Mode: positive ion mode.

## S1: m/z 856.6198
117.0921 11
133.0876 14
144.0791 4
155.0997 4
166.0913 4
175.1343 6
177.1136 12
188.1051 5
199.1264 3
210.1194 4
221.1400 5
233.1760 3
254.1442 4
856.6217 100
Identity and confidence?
Not annotated. Elutes at 20.4 min.

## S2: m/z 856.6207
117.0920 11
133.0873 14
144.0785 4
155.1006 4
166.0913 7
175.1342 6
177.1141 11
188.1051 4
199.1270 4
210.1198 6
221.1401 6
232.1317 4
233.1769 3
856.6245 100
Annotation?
Unknown. Elutes at 20.5 min.

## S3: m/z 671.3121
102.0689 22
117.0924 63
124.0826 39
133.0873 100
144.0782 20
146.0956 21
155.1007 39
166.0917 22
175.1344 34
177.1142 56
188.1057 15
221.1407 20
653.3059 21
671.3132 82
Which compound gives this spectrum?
Mass differences fit H2O to 653.3059. Elutes at 20.6 min.

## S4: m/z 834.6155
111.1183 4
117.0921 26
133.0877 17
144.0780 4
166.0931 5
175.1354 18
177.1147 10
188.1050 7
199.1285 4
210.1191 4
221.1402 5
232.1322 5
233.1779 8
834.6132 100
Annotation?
Fragments with one fitting formula: 111.1183 C8H15+. Elutes at 20.6 min.

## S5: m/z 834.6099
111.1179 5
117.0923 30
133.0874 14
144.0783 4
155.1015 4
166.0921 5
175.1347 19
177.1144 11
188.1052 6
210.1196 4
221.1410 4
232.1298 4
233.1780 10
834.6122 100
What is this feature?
Fragments with one fitting formula: 111.1179 C8H15+. Elutes at 20.6 min.

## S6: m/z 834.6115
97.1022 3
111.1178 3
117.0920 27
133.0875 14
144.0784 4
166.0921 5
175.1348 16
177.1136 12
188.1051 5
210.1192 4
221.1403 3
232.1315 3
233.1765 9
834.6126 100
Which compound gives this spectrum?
Fragments with one fitting formula: 111.1178 C8H15+, 97.1022 C7H13+. Elutes at 20.8 min.

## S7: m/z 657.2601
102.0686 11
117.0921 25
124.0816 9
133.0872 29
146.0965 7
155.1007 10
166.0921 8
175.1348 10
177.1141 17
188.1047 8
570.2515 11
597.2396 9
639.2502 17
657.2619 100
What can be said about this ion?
Mass differences fit H2O to 639.2502, C2H4O2 to 597.2396. Elutes at 20.8 min.

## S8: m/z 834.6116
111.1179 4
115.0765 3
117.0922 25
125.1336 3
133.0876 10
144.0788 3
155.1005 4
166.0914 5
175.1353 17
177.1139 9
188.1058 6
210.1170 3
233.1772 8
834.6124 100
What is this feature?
Fragments with one fitting formula: 125.1336 C9H17+, 111.1179 C8H15+. Elutes at 21.1 min.

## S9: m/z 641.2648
117.0924 9 C6H13O2+
124.0820 4
133.0878 12
177.1144 8
259.1314 11 C11H19N2O5+
536.2466 14
537.2506 6
563.2350 6 C33H31N4O5+
564.2404 6
579.2665 5 C34H35N4O5+
581.2475 5 C33H33N4O6+
623.2563 24 C35H35N4O7+
624.2596 10
641.2676 100 precursor
Which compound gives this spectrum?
C35H37N4O8+; most likely C35H36N4O8 as [M+H]+. No structure assigned. Elutes at 21.2 min.

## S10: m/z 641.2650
117.0923 9 C6H13O2+
133.0878 11
177.1143 7
259.1320 15 C11H19N2O5+
506.4273 5
536.2474 13
537.2532 6
563.2335 5 C33H31N4O5+
564.2409 6
579.2667 5 C34H35N4O5+
581.2451 6 C33H33N4O6+
623.2559 23 C35H35N4O7+
624.2599 10
641.2678 100 precursor
Best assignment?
C35H37N4O8+; most likely C35H36N4O8 as [M+H]+. No structure assigned. Elutes at 21.3 min.

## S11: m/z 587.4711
102.0691 19
117.0928 36 C6H13O2+
124.0816 25
133.0873 63
155.0990 19
175.1467 18
177.1147 35
241.1979 24 C18H25+
259.2080 60 C18H27O+
311.2614 92 C19H35O3+
312.2649 21
333.2453 40 C21H33O3+
585.4579 44
587.4730 100 precursor
What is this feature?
C37H63O5+; most likely C37H62O5 as [M+H]+. No structure assigned. Elutes at 21.4 min.

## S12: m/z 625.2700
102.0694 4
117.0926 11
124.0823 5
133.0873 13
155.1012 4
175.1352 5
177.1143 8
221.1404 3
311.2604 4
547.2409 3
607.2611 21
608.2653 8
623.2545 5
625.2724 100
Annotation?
Mass differences fit H2O to 607.2611. Elutes at 21.5 min.

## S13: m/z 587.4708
102.0691 21
117.0919 23 C6H13O2+
124.0830 14
133.0880 32
175.1486 16 C13H19+
177.1140 26
241.1976 24 C18H25+
259.2081 65 C18H27O+
260.2116 16
311.2611 100 C19H35O3+
312.2640 20
333.2457 54 C21H33O3+
585.4568 26
587.4731 96 precursor
Best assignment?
C37H63O5+; most likely C37H62O5 as [M+H]+. No structure assigned. Elutes at 21.5 min.

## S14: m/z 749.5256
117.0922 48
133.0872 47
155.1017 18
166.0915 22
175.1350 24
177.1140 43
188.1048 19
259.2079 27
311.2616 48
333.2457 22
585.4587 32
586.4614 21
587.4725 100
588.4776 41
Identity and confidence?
Mass differences fit C6H10O5 to 587.4725. Elutes at 21.5 min.

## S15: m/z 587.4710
117.0923 23 C6H13O2+
124.0817 20
133.0866 32
155.1021 16
177.1136 23
241.1968 18 C18H25+
259.2082 49 C18H27O+
311.2612 87 C19H35O3+
312.2651 18
333.2448 37 C21H33O3+
334.2482 12
569.4603 14 C37H61O4+
585.4560 45
587.4706 100 precursor
Annotation?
Best ion formula, uncertain: C37H63O5+. Elutes at 21.6 min.

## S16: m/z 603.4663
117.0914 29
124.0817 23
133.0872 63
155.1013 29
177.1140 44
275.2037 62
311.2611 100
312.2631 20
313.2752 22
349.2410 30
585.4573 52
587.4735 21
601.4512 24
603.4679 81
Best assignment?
Mass differences fit H2O to 585.4573. Elutes at 21.6 min.

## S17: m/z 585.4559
102.0686 10
117.0920 18 C6H13O2+
124.0821 12
133.0877 31
155.1023 9
177.1155 11
257.1932 21 C18H25O+
259.2075 24 C18H27O+
275.2022 12 C18H27O2+
311.2609 44 C19H35O3+
331.2301 11 C21H31O3+
333.2474 17 C21H33O3+
567.4484 11 C37H59O4+
585.4567 100 precursor
What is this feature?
Best ion formula, uncertain: C37H61O5+. Elutes at 21.7 min.

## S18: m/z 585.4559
117.0917 5 C6H13O2+
124.0820 4
133.0874 8
146.0954 3
177.1140 5
257.1929 5 C18H25O+
259.2086 6 C18H27O+
273.1866 4 C18H25O2+
309.2463 8 C19H33O3+
311.2604 5 C19H35O3+
333.2461 6 C21H33O3+
493.4120 6 C34H53O2+
567.4484 10 C37H59O4+
585.4573 100 precursor
What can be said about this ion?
Best ion formula, uncertain: C37H61O5+. Elutes at 22.0 min.

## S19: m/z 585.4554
117.0918 6 C6H13O2+
124.0818 5
133.0879 14
177.1140 6
219.1761 5 C15H23O+
257.1935 6 C18H25O+
259.2075 9 C18H27O+
273.1879 16 C18H25O2+
275.2024 5 C18H27O2+
309.2447 11 C19H33O3+
333.2461 7 C21H33O3+
567.4478 9 C37H59O4+
583.4421 12
585.4566 100 precursor
What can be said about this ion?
Best ion formula, uncertain: C37H61O5+. Elutes at 22.1 min.

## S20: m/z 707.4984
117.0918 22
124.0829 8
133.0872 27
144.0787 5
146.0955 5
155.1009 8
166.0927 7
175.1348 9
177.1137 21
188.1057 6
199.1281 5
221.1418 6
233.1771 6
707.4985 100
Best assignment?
No annotation. Elutes at 22.2 min.

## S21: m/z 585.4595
117.0921 17 C6H13O2+
124.0830 15
133.0878 20
175.1351 6 C9H19O3+
177.1141 13
257.1924 15 C18H25O+
259.2098 9 C18H27O+
273.1890 13 C18H25O2+
275.2047 6 C18H27O2+
309.2458 9 C19H33O3+
311.2607 10 C19H35O3+
331.2307 6 C21H31O3+
583.4440 8
585.4559 100 precursor
Best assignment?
Best ion formula, uncertain: C37H61O5+. Elutes at 22.3 min.

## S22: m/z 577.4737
95.0867 15 C7H11+
97.1023 34 C7H13+
109.1022 18 C8H13+
111.1179 38 C8H15+
123.1182 20 C9H15+
125.1338 27 C9H17+
137.1339 20 C10H17+
139.1497 15 C10H19+
151.1498 12 C11H19+
153.1657 12 C11H21+
361.3871 35
362.3900 11
379.3974 100 C26H51O+
380.4011 30
What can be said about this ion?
[M+H]+ of C32H64O8; a weak lead is CC(O)CCCCCCCCCCCCCCCCCCCCCC(O)CCOC1OC(CO)C(O)C(O)C1O or something close to it. Elutes at 22.6 min.
Structure candidates for C32H64O8 [M+H]+, most likely first: CC(O)CCCCCCCCCCCCCCCCCCCCCC(O)CCOC1OC(CO)C(O)C(O)C1O: 25%; none of these: 75%

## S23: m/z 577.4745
95.0866 16 C7H11+
97.1021 35 C7H13+
109.1023 20 C8H13+
111.1180 36 C8H15+
123.1180 21 C9H15+
125.1338 26 C9H17+
137.1340 18 C10H17+
139.1496 16 C10H19+
151.1496 12 C11H19+
153.1658 11 C11H21+
361.3872 35
362.3898 11
379.3976 100 C26H51O+
380.4010 30
Best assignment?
[M+H]+ of C32H64O8; a weak lead is CC(O)CCCCCCCCCCCCCCCCCCCCCC(O)CCOC1OC(CO)C(O)C(O)C1O or something close to it. Elutes at 22.7 min.
Structure candidates for C32H64O8 [M+H]+, most likely first: CC(O)CCCCCCCCCCCCCCCCCCCCCC(O)CCOC1OC(CO)C(O)C(O)C1O: 25%; none of these: 75%

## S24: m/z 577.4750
95.0863 14 C7H11+
97.1022 33 C7H13+
109.1021 20 C8H13+
111.1178 40 C8H15+
123.1178 18 C9H15+
125.1335 27 C9H17+
137.1337 18 C10H17+
139.1497 15 C10H19+
151.1495 11 C11H19+
153.1651 11 C11H21+
361.3865 36
362.3903 10
379.3969 100 C26H51O+
380.3999 31
Best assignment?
[M+H]+ of C32H64O8; a weak lead is CC(O)CCCCCCCCCCCCCCCCCCCCCC(O)CCOC1OC(CO)C(O)C(O)C1O or something close to it. Likely class: Fatty Acyls. Elutes at 22.8 min.
Structure candidates for C32H64O8 [M+H]+, most likely first: CC(O)CCCCCCCCCCCCCCCCCCCCCC(O)CCOC1OC(CO)C(O)C(O)C1O: 25%; none of these: 75%

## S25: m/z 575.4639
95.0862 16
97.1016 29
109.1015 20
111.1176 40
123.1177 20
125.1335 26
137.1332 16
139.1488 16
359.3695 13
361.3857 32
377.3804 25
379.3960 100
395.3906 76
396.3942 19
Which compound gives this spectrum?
Fragments with one fitting formula: 139.1488 C10H19+, 125.1335 C9H17+, 111.1176 C8H15+, 97.1016 C7H13+. Elutes at 23.2 min.

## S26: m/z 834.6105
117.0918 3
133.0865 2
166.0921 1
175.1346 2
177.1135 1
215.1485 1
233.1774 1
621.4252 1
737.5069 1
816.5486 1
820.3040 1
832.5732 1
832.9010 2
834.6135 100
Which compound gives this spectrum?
Unassigned. Elutes at 29.3 min.

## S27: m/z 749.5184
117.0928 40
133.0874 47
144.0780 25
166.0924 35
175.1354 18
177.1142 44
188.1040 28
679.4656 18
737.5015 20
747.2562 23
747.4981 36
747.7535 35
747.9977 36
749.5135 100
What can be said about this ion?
No annotation. Elutes at 29.3 min.

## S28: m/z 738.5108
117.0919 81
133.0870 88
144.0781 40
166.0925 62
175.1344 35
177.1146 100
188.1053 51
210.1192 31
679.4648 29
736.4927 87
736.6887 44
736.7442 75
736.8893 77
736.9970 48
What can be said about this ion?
Not annotated. Elutes at 29.4 min.

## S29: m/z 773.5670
117.0919 100 C6H13O2+
133.0869 90
144.0785 25
155.1009 21
166.0920 34
175.1353 37 C9H19O3+
177.1142 65
188.1052 37
210.1176 23
221.1395 25
233.1778 20
254.1458 18
737.5076 19
771.9113 39
Best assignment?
C39H81O14+; most likely C39H80O14 as [M+H]+. No structure assigned. Likely class: Organooxygen compounds. Elutes at 29.5 min.

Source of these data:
Organism or sample type: Nostoc calcicola
Mass spectrometer: impact
Fraction: BB4
Study: Fractionation of strain 142 and 5
